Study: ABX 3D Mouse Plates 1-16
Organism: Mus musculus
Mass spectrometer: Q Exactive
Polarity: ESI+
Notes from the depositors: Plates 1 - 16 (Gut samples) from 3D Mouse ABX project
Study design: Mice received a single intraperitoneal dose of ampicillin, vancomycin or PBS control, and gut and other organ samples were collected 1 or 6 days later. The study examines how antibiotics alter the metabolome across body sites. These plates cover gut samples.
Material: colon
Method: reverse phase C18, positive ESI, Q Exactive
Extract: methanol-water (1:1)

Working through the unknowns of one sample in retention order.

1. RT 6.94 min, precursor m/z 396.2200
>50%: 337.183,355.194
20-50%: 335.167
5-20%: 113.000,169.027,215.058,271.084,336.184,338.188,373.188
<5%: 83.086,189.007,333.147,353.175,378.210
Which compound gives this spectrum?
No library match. Tentative formulas, best first: C21H34NO4S+ (score 0.60, explains 58%). If right, neutral C21H33NO4S, [M+H]+. Under C21H34NO4S+: fragment formulas: 355.194 C19H31O4S+, 337.183 C19H29O3S+.

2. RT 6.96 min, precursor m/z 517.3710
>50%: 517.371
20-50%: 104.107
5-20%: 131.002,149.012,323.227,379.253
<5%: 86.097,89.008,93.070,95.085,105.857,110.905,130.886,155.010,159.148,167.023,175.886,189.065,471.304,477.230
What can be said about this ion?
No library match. Formula: undetermined. Fragments with one fitting formula: 104.107 C5H14NO+, 95.085 C7H11+, 93.070 C7H9+, 86.097 C5H12N+.

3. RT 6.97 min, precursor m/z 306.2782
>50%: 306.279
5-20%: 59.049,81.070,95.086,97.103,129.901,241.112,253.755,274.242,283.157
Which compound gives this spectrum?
Ion formula probably C20H36NO+. This scan alone may not settle the call.

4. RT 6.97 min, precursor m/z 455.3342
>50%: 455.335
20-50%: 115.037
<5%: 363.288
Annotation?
Fragment formulas: 363.288 C21H40NaO3+, 115.037 C3H8NaO3+. Ion C24H48NaO6+, likely [M+Na]+ of C24H48O6; structure open. Estimated probability 1.00.

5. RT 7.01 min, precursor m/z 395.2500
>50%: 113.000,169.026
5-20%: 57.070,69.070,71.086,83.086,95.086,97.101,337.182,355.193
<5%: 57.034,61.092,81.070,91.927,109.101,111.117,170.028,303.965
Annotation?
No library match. Formula: undetermined. Fragments with one fitting formula: 97.101 C7H13+, 95.086 C7H11+, 83.086 C6H11+, 69.070 C5H9+, 57.070 C4H9+.

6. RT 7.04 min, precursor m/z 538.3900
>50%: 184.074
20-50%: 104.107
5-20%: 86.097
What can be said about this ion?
Tentatively the lipid LPC 19:0 (C27H56NO7P, [M+H]+). Estimated probability 0.56.

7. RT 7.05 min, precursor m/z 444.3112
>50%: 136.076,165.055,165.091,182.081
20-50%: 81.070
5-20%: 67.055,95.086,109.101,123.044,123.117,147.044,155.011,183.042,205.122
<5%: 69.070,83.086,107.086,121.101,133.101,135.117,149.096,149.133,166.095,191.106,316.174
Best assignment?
Tentatively the lipid FA 18:2 amide of tyrosine (C27H41NO4, [M+H]+). Estimated probability 0.58.

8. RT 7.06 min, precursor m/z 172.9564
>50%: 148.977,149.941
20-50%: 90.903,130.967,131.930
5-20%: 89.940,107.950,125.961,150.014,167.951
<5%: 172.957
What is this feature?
Reads as inorganic or metal-containing ion. Estimated probability 0.80.
